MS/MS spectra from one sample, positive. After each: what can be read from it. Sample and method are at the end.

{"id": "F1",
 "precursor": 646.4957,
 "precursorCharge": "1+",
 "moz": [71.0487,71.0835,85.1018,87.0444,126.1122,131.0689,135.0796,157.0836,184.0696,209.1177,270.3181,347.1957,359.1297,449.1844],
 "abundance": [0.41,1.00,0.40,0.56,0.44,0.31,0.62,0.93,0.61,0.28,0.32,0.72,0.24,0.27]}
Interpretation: By mass alone: 87.0444 C4H7O2+, 85.1018 C6H13+. RT 4.0 min.

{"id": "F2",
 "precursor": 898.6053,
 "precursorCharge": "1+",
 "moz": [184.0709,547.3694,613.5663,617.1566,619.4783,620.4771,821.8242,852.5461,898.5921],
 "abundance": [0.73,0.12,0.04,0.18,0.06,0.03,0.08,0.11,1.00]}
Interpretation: Ion formula probably C52H85NO9P+. This scan alone may not settle the call. RT 4.9 min.

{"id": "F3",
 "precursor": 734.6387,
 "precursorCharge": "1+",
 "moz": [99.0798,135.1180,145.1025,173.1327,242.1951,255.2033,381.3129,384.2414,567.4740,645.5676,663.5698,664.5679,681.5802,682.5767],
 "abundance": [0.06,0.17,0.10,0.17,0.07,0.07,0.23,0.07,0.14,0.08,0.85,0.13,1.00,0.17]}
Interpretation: Ion formula probably C45H84NO6+. Estimated probability 0.51. RT 4.4 min.
Annotated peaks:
682.5767 C44H76NO4+ loss of CH8O2
681.5802 C45H77O4+ loss of 2 H2O + NH3
664.5679 C44H74NO3+ loss of CH10O3
663.5698 C45H75O3+ loss of H9NO3
381.3129 C27H41O+
173.1327 C13H17+
99.0798 C6H11O+

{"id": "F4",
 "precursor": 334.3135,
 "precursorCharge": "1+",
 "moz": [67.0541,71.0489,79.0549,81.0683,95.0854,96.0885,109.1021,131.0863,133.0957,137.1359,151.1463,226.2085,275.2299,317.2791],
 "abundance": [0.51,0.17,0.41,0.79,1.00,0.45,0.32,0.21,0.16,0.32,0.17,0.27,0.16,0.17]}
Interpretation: The ion is C22H40NO+. Much of the strong signal is not assigned to this ion. RT 4.6 min.

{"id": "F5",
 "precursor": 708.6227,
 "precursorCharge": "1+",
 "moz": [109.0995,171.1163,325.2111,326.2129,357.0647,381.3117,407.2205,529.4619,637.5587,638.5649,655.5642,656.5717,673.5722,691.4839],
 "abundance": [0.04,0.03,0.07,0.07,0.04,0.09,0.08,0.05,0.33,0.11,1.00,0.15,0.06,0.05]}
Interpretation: Likely formula C43H78O6 ([M+NH4]+, ion C43H82NO6+). Class: Steroids and steroid derivatives. Estimated probability 0.76. RT 4.3 min.
Candidates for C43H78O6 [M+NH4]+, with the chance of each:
CC(CCC(=O)OCCCCCCCCCCCCCCCCCCCO)C1CCC2C3C(O)CC4CC(O)CCC4(C)C3CC(O)C12C (in silico), p=0.13
CCCCCCCCCCCCCCCC(=O)OCC(C)C(O)CCC(C)C1CCC2C3C(O)CC4CC(O)CCC4(C)C3CC(O)C12C (in silico), p=0.03
other, p=0.84
Annotated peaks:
673.5722 C43H77O5+ loss of H2O + NH3
656.5717 C43H76O4+•
655.5642 C43H75O4+ loss of 2 H2O + NH3
637.5587 C43H73O3+ loss of H9NO3
326.2129 C21H28NO2+

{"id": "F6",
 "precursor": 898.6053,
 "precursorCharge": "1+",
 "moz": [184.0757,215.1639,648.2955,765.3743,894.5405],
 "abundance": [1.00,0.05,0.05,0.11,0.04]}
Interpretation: Likely the lipid PC 44:10;O (C52H84NO9P, [M+H]+). Estimated probability 0.81. RT 4.9 min.
Annotated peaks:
215.1639 C12H23O3+
184.0757 C12H10NO+

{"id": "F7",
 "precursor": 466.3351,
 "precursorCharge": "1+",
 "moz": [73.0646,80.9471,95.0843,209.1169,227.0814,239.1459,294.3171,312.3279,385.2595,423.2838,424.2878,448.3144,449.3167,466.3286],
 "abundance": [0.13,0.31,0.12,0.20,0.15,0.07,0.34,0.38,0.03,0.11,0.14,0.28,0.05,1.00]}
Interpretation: Ion formula probably C23H49NO6P+. RT 4.5 min.

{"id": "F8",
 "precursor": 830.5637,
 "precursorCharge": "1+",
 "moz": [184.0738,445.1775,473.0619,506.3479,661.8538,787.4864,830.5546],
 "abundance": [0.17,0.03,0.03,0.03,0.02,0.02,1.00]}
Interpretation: Likely formula C44H80NO11P ([M+H]+, ion C44H81NO11P+). This scan alone may not settle the call. Estimated probability 0.70. RT 4.4 min.
Candidates, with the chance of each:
CCCCCC=CCC1C(O)CC(=O)C1CC1OC1CCCC(=O)OC(COC(=O)CCCCCCCCCCCCCCC)COP(=O)([O-])OCC[N+](C)(C)C as [M+H]+, p=0.09
CCCCCC=CCC1C(O)CC(=O)C1CC1OC1CCCC(=O)OC(COC(=O)CCCCCCCCCCCCCCC)COP(=O)(O)OCC[N+](C)(C)C as [M]+, p=0.03
other, p=0.88
Annotated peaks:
830.5546 precursor
506.3479 C29H48NO6+
184.0738 C5H15NO4P+

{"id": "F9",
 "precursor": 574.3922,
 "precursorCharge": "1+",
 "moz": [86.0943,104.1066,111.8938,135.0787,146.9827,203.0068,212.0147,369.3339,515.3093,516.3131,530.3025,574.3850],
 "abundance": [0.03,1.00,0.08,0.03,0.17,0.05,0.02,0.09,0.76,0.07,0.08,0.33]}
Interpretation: Tentatively the lipid LPC 20:0 (C28H58NO7P, [M+Na]+). This scan alone may not settle the call. Estimated probability 0.70. RT 4.7 min.
Annotated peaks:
574.3850 precursor
515.3093 C25H49NaO7P+ loss of C3H9N
369.3339 C23H45O3+
203.0068 C5H9NaO5P+
146.9827 C2H5NaO4P+
104.1066 C5H14NO+

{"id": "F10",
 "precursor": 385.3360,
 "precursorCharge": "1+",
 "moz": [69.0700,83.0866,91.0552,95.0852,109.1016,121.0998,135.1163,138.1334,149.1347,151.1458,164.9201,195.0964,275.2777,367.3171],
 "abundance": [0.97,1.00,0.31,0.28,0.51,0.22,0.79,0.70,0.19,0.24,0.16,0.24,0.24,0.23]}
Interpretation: Ion formula probably C23H45O4+. RT 4.9 min.

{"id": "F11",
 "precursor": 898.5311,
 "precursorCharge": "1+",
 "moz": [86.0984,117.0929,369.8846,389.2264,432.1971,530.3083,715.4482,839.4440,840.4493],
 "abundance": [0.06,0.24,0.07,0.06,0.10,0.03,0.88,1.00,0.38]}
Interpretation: Likely formula C48H78NO11P ([M+Na]+, ion C48H78NNaO11P+). Class: Glycerophospholipids. Estimated probability 0.86. RT 3.9 min.
Annotated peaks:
839.4440 C45H69NaO11P+ loss of C3H9N
389.2264 C30H29+

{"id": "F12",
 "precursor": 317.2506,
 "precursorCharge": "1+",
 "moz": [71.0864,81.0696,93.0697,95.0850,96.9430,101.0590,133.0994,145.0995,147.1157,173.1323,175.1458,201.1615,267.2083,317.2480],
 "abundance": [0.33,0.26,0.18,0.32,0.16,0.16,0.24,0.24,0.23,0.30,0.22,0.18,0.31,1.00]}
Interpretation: Tentatively the lipid FA 20:5 methyl ester (C21H32O2, [M+H]+). Estimated probability 0.54. RT 4.5 min.
Annotated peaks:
317.2480 precursor
173.1323 C13H17+ loss of C8H16O2
147.1157 C11H15+ loss of C10H18O2
101.0590 C5H9O2+
95.0850 C7H11+
93.0697 C7H9+
81.0696 C6H9+
71.0864 C5H11+

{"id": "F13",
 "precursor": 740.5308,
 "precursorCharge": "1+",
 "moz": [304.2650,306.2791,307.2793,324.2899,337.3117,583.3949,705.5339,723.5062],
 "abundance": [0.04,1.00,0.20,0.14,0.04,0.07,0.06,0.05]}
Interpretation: [M+H]+ of C41H74NO8P; a weak lead is LNAPE 18:2/N-18:2, CCCCCC=CCC=CCCCCCCCC(=O)NCCOP(=O)(O)OCC(O)COC(=O)CCCCCCCC=CCC=CCCCCC or something close to it. Estimated probability 0.66. RT 5.3 min.
Candidates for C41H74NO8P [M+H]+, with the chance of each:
LNAPE 18:2/N-18:2, CCCCCC=CCC=CCCCCCCCC(=O)NCCOP(=O)(O)OCC(O)COC(=O)CCCCCCCC=CCC=CCCCCC, p=0.66
other, p=0.34
Annotated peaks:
337.3117 C22H41O2+
324.2899 C20H38NO2+
306.2791 C20H36NO+

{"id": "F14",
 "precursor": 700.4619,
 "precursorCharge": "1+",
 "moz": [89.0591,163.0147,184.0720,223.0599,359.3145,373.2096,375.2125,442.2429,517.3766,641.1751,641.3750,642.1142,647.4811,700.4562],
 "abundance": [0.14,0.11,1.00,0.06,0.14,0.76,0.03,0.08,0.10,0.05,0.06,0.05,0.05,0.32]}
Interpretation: Tentatively the lipid PS 31:2 (C37H68NO10P, [M+H-H2O]+). Estimated probability 0.59. RT 4.1 min.
Annotated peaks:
700.4562 precursor
359.3145 C21H43O4+
223.0599 C11H11O5+
184.0720 C5H15NO4P+
163.0147 C5H8O4P+

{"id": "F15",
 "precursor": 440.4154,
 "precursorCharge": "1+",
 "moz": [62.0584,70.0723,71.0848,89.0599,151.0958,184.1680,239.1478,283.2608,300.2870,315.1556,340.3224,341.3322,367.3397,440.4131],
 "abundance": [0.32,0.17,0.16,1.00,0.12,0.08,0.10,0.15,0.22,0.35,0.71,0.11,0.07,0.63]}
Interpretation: By mass alone: 89.0599 C4H9O2+, 71.0848 C5H11+. Possible markers: 89.0599 (polyethylene glycol unit). RT 5.4 min.

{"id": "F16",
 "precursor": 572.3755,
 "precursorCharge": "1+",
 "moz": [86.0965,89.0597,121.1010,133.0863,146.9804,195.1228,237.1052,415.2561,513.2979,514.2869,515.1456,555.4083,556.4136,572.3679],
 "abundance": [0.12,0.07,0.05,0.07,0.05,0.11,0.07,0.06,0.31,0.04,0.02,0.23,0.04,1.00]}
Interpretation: Likely formula C28H56NO7P ([M+Na]+, ion C28H56NNaO7P+). Class: Glycerophospholipids. This scan alone may not settle the call. Estimated probability 0.76. RT 4.1 min.
Annotated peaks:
572.3679 precursor
514.2869 C24H46NNaO7P+ loss of C4H10
513.2979 C25H47NaO7P+ loss of C3H9N
121.1010 C9H13+
86.0965 C5H12N+

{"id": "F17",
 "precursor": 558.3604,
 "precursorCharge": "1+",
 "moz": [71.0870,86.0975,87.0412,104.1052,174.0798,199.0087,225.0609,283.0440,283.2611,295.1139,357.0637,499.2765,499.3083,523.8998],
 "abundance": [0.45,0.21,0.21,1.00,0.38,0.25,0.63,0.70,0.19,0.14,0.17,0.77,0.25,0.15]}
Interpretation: Ion formula probably C27H54NNaO7P+. This scan alone may not settle the call. RT 4.0 min.

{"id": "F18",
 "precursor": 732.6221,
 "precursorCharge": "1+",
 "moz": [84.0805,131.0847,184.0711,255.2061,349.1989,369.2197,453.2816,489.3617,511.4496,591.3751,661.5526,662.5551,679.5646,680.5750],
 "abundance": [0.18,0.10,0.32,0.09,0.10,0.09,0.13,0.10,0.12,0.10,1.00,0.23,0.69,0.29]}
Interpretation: By mass alone: 131.0847 C10H11+, 84.0805 C5H10N+. Possible markers: 84.0805 (lysine or pipecolate immonium). RT 4.0 min.

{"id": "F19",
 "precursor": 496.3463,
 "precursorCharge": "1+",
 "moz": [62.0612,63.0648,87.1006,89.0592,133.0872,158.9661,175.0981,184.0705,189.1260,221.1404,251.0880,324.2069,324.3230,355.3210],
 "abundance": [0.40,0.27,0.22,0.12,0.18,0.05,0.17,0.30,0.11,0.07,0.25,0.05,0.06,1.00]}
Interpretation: The ion is C24H51NO7P+. This scan alone may not settle the call. RT 4.5 min.

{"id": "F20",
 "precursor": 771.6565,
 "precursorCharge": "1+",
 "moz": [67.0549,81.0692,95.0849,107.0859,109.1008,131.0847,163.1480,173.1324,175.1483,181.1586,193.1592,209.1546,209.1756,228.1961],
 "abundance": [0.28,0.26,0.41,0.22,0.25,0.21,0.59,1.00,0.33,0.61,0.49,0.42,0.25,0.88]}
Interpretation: By mass alone: 173.1324 C13H17+, 163.1480 C12H19+, 131.0847 C10H11+, 109.1008 C8H13+, 107.0859 C8H11+, 95.0849 C7H11+, 81.0692 C6H9+, 67.0549 C5H7+. RT 4.5 min.

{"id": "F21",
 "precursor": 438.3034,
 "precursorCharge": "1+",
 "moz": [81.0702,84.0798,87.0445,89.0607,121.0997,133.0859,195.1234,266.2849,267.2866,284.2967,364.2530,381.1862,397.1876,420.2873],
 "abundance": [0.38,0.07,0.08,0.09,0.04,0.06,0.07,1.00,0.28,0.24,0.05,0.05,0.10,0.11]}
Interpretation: Likely formula C21H44NO6P ([M+H]+, ion C21H45NO6P+). Class: Glycerophospholipids. Estimated probability 0.92. RT 3.9 min.
Candidates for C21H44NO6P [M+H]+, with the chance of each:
CCCCCCCCCCCCCC=CCC(N)COP(=O)(O)OCC(O)CO (in silico), p=0.09
CCCCCCCCCCCCCCC=CNCCOP(=O)(O)OCC(O)CO (in silico), p=0.03
other, p=0.88
Annotated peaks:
420.2873 C21H43NO5P+ loss of H2O
266.2849 C18H36N+ loss of C3H9O6P
87.0445 C4H7O2+
84.0798 C5H10N+
81.0702 C6H9+

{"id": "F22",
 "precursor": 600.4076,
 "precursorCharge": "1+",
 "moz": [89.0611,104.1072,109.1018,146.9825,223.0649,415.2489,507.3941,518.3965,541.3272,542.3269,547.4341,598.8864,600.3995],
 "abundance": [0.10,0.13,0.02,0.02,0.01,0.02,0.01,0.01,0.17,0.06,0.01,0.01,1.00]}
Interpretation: Likely formula C30H60NO7P ([M+Na]+, ion C30H60NNaO7P+). Class: Glycerophospholipids. Estimated probability 0.82. RT 4.8 min.
Annotated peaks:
600.3995 precursor
541.3272 C27H51NaO7P+ loss of C3H9N
507.3941 C29H57NaO3P+ loss of CH3NO4
146.9825 C2H5NaO4P+
109.1018 C8H13+
104.1072 C5H14NO+

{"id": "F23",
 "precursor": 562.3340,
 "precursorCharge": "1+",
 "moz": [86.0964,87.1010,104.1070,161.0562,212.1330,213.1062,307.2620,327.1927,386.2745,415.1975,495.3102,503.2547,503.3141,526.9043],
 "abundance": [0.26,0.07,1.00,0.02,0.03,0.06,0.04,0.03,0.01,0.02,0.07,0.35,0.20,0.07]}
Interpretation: Tentatively the lipid LPC 18:0 (C26H54NO7P, [M+K]+). Estimated probability 0.55. RT 4.1 min.
Annotated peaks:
503.2547 C23H45KO7P+ loss of C3H9N
104.1070 C5H14NO+
86.0964 C5H12N+

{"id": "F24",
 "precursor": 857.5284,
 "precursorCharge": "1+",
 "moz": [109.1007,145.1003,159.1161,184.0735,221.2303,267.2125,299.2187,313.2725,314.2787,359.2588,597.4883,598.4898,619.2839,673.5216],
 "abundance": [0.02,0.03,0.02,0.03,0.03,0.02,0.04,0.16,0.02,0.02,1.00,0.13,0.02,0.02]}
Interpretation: Tentatively the lipid PI 36:5 (C45H77O13P, [M+H]+). Estimated probability 0.65. RT 5.4 min.
Annotated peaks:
313.2725 C19H37O3+

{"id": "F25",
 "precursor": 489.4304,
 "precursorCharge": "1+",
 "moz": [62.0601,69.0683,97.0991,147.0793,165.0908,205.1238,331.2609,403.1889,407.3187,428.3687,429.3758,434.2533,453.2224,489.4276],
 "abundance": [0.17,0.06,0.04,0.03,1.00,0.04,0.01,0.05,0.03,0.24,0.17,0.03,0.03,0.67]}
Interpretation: By mass alone: 62.0601 C2H8NO+. Ranked ion formulas (unconfirmed): C27H57N2O5+ (score 0.12, explains 43%). RT 5.1 min.

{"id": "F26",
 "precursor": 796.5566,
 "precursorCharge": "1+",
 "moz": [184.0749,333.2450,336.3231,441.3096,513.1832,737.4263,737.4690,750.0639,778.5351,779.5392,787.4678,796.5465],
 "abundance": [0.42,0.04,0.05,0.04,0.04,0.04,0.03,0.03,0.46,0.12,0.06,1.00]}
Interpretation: Likely the lipid PC 36:5;O (C44H78NO9P, [M+H]+). Estimated probability 0.86. RT 5.3 min.
Annotated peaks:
796.5465 precursor
778.5351 C44H77NO8P+ loss of H2O
441.3096 C25H46O4P+
184.0749 C12H10NO+

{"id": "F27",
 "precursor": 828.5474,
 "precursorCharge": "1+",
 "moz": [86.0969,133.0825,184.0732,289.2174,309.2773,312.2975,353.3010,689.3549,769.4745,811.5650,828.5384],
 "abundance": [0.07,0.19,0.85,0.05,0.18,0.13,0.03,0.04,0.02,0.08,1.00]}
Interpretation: Likely formula C44H78NO11P ([M+H]+, ion C44H79NO11P+). Estimated probability 0.79. RT 4.0 min.
Candidates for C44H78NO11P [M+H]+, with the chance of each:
CCCCCC=CCC1C(=CC2OC2CCCC(=O)OC(COC(=O)CCCCCCCCCCCCCCC)COP(=O)([O-])OCC[N+](C)(C)C)C(=O)CC1O, p=0.46
CCCCCCCCCCCCCCCC(=O)OCC(COP(=O)([O-])OCC[N+](C)(C)C)OC(=O)CCCC=CCC1OC1C=C1C(=O)CC(O)C1CCCCC, p=0.07
other, p=0.47
Annotated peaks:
828.5384 precursor
309.2773 C20H37O2+
289.2174 C19H29O2+
184.0732 C5H15NO4P+
86.0969 C5H12N+

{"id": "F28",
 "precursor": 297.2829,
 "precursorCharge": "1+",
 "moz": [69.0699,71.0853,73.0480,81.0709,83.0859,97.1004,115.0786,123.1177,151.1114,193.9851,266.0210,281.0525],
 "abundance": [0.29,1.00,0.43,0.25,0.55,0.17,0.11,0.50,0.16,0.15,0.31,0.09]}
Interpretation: Likely formula C19H36O2 ([M+H]+, ion C19H37O2+). This scan alone may not settle the call. Estimated probability 0.70. RT 4.5 min.
Annotated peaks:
151.1114 C10H15O+ loss of C9H22O
123.1177 C9H15+ loss of C10H22O2
97.1004 C7H13+
83.0859 C6H11+
71.0853 C5H11+
69.0699 C5H9+

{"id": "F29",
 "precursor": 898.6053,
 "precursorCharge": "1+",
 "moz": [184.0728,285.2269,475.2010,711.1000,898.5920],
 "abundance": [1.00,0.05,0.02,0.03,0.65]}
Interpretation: Tentatively the lipid PC 44:10;O (C52H84NO9P, [M+H]+). Estimated probability 0.67. RT 4.5 min.
Annotated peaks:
898.5920 precursor
184.0728 C5H15NO4P+

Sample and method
Acquired on: 6560 Q-TOF LC/MS
Study design: Untargeted LC-HRMS lipidomics platform applied to zebrafish liver tissue.
Run type: pooled QC
Study: Lipidomics of zebrafish liver tissues
Keywords: lipidomics
